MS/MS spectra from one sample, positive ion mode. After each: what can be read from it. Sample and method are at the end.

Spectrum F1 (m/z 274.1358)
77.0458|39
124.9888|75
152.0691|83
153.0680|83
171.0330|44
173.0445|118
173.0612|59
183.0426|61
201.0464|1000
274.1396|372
Formula candidates: C17H21ClN+, score 0.17. It comes off at 13.0 min.

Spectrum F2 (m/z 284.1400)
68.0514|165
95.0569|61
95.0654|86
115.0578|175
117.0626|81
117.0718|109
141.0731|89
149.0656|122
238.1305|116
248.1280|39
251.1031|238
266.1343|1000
Ion formula probably C16H18N3O2+. Much of the strong signal is not assigned to this ion. It comes off at 13.0 min.

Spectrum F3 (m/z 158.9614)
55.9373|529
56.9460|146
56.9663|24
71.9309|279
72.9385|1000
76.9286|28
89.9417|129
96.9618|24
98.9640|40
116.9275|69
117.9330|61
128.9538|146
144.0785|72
Reads as inorganic or metal-containing ion. It comes off at 13.0 min.

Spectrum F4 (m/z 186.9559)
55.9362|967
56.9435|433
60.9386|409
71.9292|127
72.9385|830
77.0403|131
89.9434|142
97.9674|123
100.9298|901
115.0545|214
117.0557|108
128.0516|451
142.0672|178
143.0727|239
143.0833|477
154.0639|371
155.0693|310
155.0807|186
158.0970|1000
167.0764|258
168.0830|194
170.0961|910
Not annotated. It comes off at 13.0 min.

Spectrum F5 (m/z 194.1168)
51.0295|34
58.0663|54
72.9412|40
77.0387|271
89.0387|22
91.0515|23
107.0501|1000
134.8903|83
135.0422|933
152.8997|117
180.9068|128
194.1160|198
Ion formula probably C11H16NO2+. The call may need more than this one scan. It comes off at 13.0 min.
Assigned peaks: 58.0663 C3H8N+ | 77.0387 C6H5+ | 107.0501 C7H7O+ loss of C4H9NO | 194.1160 C11H16NO2+ (precursor)

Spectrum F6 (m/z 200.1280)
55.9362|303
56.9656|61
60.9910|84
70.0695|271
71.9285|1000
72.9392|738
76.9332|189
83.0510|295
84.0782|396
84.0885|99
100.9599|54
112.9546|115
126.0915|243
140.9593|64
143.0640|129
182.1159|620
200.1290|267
Ion C10H18NO3+, likely [M+H]+ of C10H17NO3; structure open. Much of the strong signal is not assigned to this ion. It comes off at 13.0 min.

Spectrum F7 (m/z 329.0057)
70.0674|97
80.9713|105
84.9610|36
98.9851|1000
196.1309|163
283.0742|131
Formula candidates: C12H10O9P+, score 0.13. It comes off at 13.0 min.

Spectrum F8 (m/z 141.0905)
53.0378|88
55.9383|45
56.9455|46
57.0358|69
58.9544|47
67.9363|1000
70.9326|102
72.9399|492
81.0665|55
Ion C8H13O2+, likely [M+H]+ of C8H12O2; structure open. Much of the strong signal is not assigned to this ion. It comes off at 13.0 min.

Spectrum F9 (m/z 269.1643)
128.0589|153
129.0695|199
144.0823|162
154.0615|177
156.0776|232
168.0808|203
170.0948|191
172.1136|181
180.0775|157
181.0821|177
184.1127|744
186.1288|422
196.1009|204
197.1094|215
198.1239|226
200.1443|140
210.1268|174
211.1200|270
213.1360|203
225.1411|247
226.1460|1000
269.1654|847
Formula candidates: C17H21N2O+, score 0.82. If right, neutral C17H20N2O, [M+H]+. Assuming C17H21N2O+: assigned ions: 210.1268 C15H16N+, 200.1443 C14H18N+, 186.1288 C13H16N+, 184.1127 C13H14N+, 172.1136 C12H14N+, 168.0808 C12H10N+, 129.0695 C10H9+. It comes off at 13.0 min.

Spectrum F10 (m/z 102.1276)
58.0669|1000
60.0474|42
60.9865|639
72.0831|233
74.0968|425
Ion formula probably C6H16N+. The call may need more than this one scan. Much of the strong signal is not assigned to this ion. It comes off at 13.1 min.

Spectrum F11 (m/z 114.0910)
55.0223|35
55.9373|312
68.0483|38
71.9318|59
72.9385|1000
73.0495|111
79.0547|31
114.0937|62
Ion formula C6H12NO+; adduct and structure open. This ion alone may not settle the call. Much of the strong signal is not assigned to this ion. It comes off at 13.1 min.

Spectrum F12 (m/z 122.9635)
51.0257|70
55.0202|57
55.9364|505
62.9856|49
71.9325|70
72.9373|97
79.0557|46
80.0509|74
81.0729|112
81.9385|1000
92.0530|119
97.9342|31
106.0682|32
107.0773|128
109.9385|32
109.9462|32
Reads as inorganic or metal-containing ion. It comes off at 13.1 min.

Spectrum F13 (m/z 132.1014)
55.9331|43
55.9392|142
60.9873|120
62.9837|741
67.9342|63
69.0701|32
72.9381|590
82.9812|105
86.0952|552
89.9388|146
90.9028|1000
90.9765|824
Ion formula C6H14NO2+; adduct and structure open. Much of the strong signal is not assigned to this ion. It comes off at 13.1 min.

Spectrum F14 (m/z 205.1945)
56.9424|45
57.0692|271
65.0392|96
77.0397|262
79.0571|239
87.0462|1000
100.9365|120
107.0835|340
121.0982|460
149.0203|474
Ion formula probably C15H25+. The call may need more than this one scan. Much of the strong signal is not assigned to this ion. It comes off at 13.1 min.

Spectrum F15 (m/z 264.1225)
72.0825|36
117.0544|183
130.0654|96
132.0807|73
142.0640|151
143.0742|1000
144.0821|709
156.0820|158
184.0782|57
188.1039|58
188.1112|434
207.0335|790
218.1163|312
Ion C14H18NO4+, likely [M+H]+ of C14H17NO4; structure open. It comes off at 13.1 min.
Candidates for C14H17NO4 [M+H]+, with the chance of each: 2-[1-[2-(2-hydroxyethoxy)ethyl]indol-3-yl]acetic acid, O=C(O)Cc1cn(CCOCCO)c2ccccc12 (0.30) | not listed (0.70)
Assigned peaks: 117.0544 C5H9O3+ | 130.0654 C9H8N+ | 132.0807 C9H10N+ | 143.0742 C10H9N+• | 144.0821 C10H10N+ | 156.0820 C11H10N+

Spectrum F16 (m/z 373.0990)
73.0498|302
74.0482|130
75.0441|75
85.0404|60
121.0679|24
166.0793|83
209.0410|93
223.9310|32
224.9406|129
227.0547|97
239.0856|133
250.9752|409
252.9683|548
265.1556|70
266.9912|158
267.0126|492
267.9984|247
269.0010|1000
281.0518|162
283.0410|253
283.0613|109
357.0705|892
Small ions: 85.0404 C3H5N2O+, 75.0441 C3H7O2+. It comes off at 13.1 min.

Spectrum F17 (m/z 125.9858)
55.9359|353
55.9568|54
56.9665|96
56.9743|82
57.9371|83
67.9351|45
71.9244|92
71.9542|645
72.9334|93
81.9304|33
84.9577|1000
Reads as inorganic or metal-containing ion. It comes off at 13.1 min.

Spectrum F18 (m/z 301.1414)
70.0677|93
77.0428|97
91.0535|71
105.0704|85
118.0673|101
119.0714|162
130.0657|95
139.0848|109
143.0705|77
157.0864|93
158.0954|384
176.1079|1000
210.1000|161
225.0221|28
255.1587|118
Small ions: 130.0657 C9H8N+, 105.0704 C8H9+. It comes off at 13.1 min.

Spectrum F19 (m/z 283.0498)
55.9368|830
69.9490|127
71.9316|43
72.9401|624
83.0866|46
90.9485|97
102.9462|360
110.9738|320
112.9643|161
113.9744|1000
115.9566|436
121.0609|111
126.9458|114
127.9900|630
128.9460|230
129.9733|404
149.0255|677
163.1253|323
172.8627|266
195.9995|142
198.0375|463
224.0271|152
Ion formula probably C18H7N2O2+. May be an in-source fragment. Much of the strong signal is not assigned to this ion. It comes off at 13.1 min.

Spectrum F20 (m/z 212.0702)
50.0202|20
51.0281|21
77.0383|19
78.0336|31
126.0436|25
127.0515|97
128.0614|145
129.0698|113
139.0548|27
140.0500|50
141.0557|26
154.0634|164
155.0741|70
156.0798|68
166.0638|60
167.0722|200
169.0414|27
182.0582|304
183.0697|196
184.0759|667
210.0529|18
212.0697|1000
Losses from the precursor: CO to 184.0759. Small ions: 129.0698 C10H9+. It comes off at 13.1 min.

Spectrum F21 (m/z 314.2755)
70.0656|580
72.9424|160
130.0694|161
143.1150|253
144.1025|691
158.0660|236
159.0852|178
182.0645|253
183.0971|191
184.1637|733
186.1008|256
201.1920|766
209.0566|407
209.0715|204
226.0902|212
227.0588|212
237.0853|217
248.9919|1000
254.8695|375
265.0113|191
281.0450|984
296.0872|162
Small ions: 70.0656 C4H8N+. Possible markers: 70.0656 (proline immonium). It comes off at 13.2 min.

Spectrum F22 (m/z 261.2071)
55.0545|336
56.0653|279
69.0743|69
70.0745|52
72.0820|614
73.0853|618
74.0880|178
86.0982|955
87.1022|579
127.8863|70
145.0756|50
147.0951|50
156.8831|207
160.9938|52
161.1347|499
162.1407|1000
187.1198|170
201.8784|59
Small ions: 72.0820 C4H10N+, 55.0545 C4H7+. It comes off at 13.2 min.

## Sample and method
Source given for the study: vinegar
Mass spectrometer: Agilent 5977B,  TripleTOF5600
Sample metadata: material: commercial vinegar
Data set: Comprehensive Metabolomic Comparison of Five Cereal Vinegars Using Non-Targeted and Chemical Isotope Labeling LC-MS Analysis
